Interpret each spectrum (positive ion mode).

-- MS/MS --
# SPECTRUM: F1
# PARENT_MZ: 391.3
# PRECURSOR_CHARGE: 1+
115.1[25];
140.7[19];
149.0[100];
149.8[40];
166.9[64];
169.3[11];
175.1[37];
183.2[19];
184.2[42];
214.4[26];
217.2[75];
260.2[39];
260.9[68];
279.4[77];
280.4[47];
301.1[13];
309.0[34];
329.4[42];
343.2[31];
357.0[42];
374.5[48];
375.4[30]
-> Best ion formula, uncertain: C24H39O4+. This spectrum alone may not be enough to confirm it. Observed at 58.2 min. CE 35.

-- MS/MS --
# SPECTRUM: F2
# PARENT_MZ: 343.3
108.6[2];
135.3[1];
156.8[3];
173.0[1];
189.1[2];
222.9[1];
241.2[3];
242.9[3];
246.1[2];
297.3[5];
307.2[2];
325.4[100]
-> Best ion formula, uncertain: C20H39O2S+. This spectrum alone may not be enough to confirm it. Observed at 58.8 min. CE 35.

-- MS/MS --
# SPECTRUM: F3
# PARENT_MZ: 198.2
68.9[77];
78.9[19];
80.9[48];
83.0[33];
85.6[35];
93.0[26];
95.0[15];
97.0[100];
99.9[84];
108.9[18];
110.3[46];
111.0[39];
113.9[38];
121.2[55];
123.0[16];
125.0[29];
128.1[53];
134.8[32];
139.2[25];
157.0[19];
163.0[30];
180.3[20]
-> Best ion formula, uncertain: C12H24NO+. This spectrum alone may not be enough to confirm it. Observed at 59.0 min. CE 35.

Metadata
MS platform: LTQ-FT (Thermo Fisher Scientific)
Sample: blank injection
Dataset: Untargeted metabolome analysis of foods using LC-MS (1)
